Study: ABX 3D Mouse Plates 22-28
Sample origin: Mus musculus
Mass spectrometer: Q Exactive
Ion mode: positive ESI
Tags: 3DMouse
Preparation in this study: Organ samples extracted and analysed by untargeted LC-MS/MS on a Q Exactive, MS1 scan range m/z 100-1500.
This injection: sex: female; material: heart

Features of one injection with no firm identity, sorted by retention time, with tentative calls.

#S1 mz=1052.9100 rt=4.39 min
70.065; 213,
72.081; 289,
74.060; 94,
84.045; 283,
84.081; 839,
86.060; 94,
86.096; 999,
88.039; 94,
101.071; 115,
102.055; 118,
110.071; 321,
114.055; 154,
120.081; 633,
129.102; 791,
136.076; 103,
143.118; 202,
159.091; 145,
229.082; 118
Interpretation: Fragments with one fitting formula: 143.118 C7H15N2O+, 136.076 C8H10NO+, 120.081 C8H10N+, 114.055 C5H8NO2+, 110.071 C5H8N3+, 102.055 C4H8NO2+, 101.071 C4H9N2O+, 88.039 C3H6NO2+, 86.096 C5H12N+, 86.060 C4H8NO+, 84.081 C5H10N+, 84.045 C4H6NO+, 74.060 C3H8NO+, 72.081 C4H10N+, 70.065 C4H8N+.

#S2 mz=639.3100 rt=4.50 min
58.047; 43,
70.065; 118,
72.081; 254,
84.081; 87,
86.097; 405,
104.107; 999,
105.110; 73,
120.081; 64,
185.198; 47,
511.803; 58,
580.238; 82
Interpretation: Fragments with one fitting formula: 120.081 C8H10N+, 104.107 C5H14NO+, 86.097 C5H12N+, 84.081 C5H10N+, 72.081 C4H10N+, 70.065 C4H8N+.

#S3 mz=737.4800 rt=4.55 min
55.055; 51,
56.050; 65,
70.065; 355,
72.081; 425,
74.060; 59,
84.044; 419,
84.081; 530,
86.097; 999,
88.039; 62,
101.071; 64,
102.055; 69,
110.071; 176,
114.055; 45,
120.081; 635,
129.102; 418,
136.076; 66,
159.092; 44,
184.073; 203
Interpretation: Fragments with one fitting formula: 136.076 C8H10NO+, 120.081 C8H10N+, 110.071 C5H8N3+, 102.055 C4H8NO2+, 101.071 C4H9N2O+, 88.039 C3H6NO2+, 86.097 C5H12N+, 84.081 C5H10N+, 84.044 C4H6NO+, 74.060 C3H8NO+, 72.081 C4H10N+, 70.065 C4H8N+, 56.050 C3H6N+, 55.055 C4H7+.

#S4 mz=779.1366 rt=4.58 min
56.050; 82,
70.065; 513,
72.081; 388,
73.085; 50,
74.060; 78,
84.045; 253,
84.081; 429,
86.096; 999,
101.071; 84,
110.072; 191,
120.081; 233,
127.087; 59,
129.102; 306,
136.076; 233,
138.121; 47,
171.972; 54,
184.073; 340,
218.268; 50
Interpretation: Fragments with one fitting formula: 136.076 C8H10NO+, 129.102 C6H13N2O+, 127.087 C6H11N2O+, 120.081 C8H10N+, 101.071 C4H9N2O+, 86.096 C5H12N+, 84.081 C5H10N+, 84.045 C4H6NO+, 74.060 C3H8NO+, 72.081 C4H10N+, 70.065 C4H8N+, 56.050 C3H6N+.

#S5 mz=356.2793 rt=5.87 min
67.055; 330 = C5H7+,
69.070; 195 = C5H9+,
71.086; 182 = C5H11+,
75.963; 169,
79.055; 197 = C6H7+,
81.070; 700 = C6H9+,
91.054; 187 = C7H7+,
93.070; 218 = C7H9+,
105.070; 189 = C8H9+,
109.065; 198 = C7H9O+,
115.964; 999,
121.102; 209 = C9H13+,
131.086; 306 = C10H11+,
145.101; 189 = C11H13+,
184.072; 264,
199.108; 185,
286.333; 191,
325.218; 310
Interpretation: Ion formula probably C20H38NO4+.
